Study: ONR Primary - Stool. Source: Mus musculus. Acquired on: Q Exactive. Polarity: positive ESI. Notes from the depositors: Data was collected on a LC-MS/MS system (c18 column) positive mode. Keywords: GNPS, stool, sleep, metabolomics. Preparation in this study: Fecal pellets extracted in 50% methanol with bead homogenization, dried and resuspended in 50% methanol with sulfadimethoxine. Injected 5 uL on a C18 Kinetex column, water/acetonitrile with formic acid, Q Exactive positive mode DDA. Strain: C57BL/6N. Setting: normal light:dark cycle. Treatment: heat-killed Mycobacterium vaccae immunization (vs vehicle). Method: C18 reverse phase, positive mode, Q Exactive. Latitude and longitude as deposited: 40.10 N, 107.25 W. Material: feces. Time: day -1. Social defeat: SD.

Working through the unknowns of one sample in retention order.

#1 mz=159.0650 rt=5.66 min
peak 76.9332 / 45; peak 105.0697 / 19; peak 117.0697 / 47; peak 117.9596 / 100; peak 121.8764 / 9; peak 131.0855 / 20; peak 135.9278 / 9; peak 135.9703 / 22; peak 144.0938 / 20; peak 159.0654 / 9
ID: Reads as inorganic or metal-containing ion. A better scan would help confirm this. Confidence 0.78.

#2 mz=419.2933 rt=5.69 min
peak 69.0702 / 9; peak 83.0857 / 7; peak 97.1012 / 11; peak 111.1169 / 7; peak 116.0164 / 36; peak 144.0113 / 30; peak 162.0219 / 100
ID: Best ion formula, uncertain: C29H39O2+. A better scan would help confirm this. Some main peaks are unassigned, so the spectrum may be mixed.

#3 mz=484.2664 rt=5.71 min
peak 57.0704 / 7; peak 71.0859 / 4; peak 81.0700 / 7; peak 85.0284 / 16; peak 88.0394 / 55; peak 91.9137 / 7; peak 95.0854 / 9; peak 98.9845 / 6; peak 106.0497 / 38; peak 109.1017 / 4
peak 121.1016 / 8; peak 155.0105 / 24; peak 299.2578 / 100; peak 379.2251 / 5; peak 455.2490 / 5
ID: A weak lead: LPS 15:0, C21H42NO9P, [M+H]+. Confidence 0.58.
Peak assignments: 379.2251 C18H36O6P+; 299.2578 C18H35O3+; 155.0105 C3H8O5P+; 121.1016 C9H13+; 109.1017 C8H13+; 106.0497 C3H8NO3+; 98.9845 H4O4P+; 95.0854 C7H11+; 88.0394 C3H6NO2+; 85.0284 C4H5O2+; 81.0700 C6H9+; 71.0859 C5H11+; 57.0704 C4H9+

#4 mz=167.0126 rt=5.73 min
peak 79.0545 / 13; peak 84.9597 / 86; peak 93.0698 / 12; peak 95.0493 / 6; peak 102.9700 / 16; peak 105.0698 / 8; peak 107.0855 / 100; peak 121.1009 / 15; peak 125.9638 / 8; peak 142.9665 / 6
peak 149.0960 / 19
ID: Reads as inorganic or metal-containing ion. A better scan would help confirm this. Confidence 0.78.

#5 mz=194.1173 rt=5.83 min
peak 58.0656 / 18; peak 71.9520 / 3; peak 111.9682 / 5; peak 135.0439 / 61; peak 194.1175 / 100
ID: [M]+ of C11H16NO2; best candidate, uncertain: (4-carboxyphenyl)methyl-trimethylazanium, C[N+](C)(C)Cc1ccc(C(=O)O)cc1. Confidence 0.58.
Candidates for C11H16NO2 [M]+, with the chance of each: (4-carboxyphenyl)methyl-trimethylazanium, C[N+](C)(C)Cc1ccc(C(=O)O)cc1 (0.58); (3-carboxyphenyl)methyl-trimethylazanium, C[N+](C)(C)Cc1cccc(C(=O)O)c1 (0.06); not listed (0.36)
Peak assignments: 194.1175 C11H16NO2+ (precursor); 135.0439 C8H7O2+ (C3H9N lost); 58.0656 C3H8N+

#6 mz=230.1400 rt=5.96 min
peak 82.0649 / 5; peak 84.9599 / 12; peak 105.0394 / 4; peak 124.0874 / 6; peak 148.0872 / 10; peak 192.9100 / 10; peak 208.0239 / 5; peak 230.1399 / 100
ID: Best ion formula, uncertain: C12H16N5+. A better scan would help confirm this.

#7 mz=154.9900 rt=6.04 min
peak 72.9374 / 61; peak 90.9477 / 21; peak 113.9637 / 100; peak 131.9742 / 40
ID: Reads as inorganic or metal-containing ion. Confidence 0.80.

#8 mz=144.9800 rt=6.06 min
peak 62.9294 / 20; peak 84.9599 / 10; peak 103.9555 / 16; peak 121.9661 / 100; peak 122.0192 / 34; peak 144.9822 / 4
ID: Reads as inorganic or metal-containing ion. Confidence 0.80.

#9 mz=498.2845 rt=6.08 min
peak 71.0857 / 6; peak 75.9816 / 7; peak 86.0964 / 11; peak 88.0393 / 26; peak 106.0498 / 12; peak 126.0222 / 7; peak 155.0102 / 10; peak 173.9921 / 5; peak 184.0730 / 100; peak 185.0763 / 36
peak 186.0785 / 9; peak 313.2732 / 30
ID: A weak lead: LPS 16:0, C22H44NO9P, [M+H]+. Confidence 0.55.
Peak assignments: 313.2732 C19H37O3+; 184.0730 C5H15NO4P+; 155.0102 C3H8O5P+; 106.0498 C3H8NO3+; 88.0393 C3H6NO2+; 86.0964 C5H12N+; 71.0857 C5H11+

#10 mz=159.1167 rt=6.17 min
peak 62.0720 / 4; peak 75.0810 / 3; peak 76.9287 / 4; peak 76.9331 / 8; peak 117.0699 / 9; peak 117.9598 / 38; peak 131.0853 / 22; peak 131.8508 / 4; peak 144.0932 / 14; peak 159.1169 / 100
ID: The ion is C12H15+. A better scan would help confirm this.

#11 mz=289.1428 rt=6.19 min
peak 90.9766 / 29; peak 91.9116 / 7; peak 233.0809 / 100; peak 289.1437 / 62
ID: The ion is C17H21O4+. A better scan would help confirm this. Confidence 0.94.
Candidates for C17H20O4 [M+H]+, with the chance of each: 2,6-dimethoxy-5-methyl-3-(3-methylbut-2-enyl)chromen-4-one, COc1ccc2oc(OC)c(CC=C(C)C)c(=O)c2c1C (0.08); CCCc1cc(=O)oc2cc(O)c3c(c12)OC(C)(C)CC3 (0.05); CCc1cc(=O)oc2c3c(cc(OC)c12)OC(C)(C)CC3 (0.05); not listed (0.82)
Peak assignments: 289.1437 C17H21O4+ (precursor); 233.0809 C13H13O4+ (C4H8 lost)

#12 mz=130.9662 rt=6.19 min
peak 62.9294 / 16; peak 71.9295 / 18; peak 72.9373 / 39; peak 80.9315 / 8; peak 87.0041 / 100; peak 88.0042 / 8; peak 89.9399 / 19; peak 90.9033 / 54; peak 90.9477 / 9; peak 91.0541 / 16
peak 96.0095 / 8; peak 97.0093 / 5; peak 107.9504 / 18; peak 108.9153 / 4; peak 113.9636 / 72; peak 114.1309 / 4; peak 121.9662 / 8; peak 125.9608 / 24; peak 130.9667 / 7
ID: Reads as inorganic or metal-containing ion. Confidence 0.80.

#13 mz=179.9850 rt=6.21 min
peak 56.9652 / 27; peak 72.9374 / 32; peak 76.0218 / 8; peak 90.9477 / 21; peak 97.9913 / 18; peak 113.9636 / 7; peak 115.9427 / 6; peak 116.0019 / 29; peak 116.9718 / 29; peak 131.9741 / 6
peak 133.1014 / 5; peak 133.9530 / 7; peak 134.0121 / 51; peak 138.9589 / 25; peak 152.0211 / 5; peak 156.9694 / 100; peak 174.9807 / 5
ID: Reads as iron adduct ion (FeC5H6N3O+). Confidence 0.94.

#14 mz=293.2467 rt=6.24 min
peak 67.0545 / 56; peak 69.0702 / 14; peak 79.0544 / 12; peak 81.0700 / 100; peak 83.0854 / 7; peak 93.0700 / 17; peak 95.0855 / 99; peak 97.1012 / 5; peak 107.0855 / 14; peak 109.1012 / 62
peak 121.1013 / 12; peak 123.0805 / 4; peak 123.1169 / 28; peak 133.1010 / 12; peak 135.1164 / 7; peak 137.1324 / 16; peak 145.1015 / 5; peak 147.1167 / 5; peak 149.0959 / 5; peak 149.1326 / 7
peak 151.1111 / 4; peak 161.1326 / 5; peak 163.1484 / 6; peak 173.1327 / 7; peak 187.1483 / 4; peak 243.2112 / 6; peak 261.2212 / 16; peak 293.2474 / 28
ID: A weak lead: FA 18:3 methyl ester, C19H32O2, [M+H]+. Confidence 0.84.
Peak assignments: 293.2474 C19H33O2+ (precursor); 261.2212 C18H29O+ (CH4O lost); 243.2112 C18H27+ (CH6O2 lost); 163.1484 C12H19+; 161.1326 C12H17+; 151.1111 C10H15O+; 149.1326 C11H17+; 149.0959 C10H13O+; 147.1167 C11H15+; 145.1015 C11H13+; 137.1324 C10H17+; 135.1164 C10H15+; 133.1010 C10H13+; 123.1169 C9H15+; 123.0805 C8H11O+; 121.1013 C9H13+; 109.1012 C8H13+; 107.0855 C8H11+; 97.1012 C7H13+; 95.0855 C7H11+; 93.0700 C7H9+; 83.0854 C6H11+; 81.0700 C6H9+; 79.0544 C6H7+; 69.0702 C5H9+; 67.0545 C5H7+

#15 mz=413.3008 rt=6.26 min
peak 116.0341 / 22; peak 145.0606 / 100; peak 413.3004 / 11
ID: Ion C22H41N2O5+, likely [M+H-H2O]+ of C22H42N2O6; structure open. A better scan would help confirm this. Confidence 0.72.
Peak assignments: 413.3004 C22H41N2O5+ (precursor); 145.0606 C5H9N2O3+; 116.0341 C4H6NO3+

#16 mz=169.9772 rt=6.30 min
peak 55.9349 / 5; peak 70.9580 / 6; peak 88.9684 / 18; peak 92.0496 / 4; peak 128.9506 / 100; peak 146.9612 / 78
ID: Reads as inorganic or metal-containing ion. Confidence 0.80.

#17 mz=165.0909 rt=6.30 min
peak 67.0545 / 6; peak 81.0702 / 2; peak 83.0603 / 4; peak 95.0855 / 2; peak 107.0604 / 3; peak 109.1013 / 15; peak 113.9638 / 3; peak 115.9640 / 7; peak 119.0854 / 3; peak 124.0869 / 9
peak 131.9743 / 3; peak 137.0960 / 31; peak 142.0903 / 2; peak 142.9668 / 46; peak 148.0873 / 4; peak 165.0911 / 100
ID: The ion is C10H13O2+.

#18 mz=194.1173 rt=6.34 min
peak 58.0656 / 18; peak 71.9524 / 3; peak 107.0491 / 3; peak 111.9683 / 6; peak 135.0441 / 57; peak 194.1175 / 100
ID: [M]+ of C11H16NO2; best candidate, uncertain: (4-carboxyphenyl)methyl-trimethylazanium, C[N+](C)(C)Cc1ccc(C(=O)O)cc1. Confidence 0.58.
Candidates for C11H16NO2 [M]+, with the chance of each: (4-carboxyphenyl)methyl-trimethylazanium, C[N+](C)(C)Cc1ccc(C(=O)O)cc1 (0.58); (3-carboxyphenyl)methyl-trimethylazanium, C[N+](C)(C)Cc1cccc(C(=O)O)c1 (0.06); not listed (0.36)
Peak assignments: 194.1175 C11H16NO2+ (precursor); 135.0441 C8H7O2+ (C3H9N lost); 107.0491 C7H7O+ (C4H9NO lost); 58.0656 C3H8N+

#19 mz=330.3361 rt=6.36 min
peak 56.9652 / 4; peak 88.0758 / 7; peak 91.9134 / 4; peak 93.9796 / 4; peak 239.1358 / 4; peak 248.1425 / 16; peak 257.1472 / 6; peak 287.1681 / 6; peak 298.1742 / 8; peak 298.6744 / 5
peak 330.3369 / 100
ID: Best ion formula, uncertain: C20H44NO2+. A better scan would help confirm this.
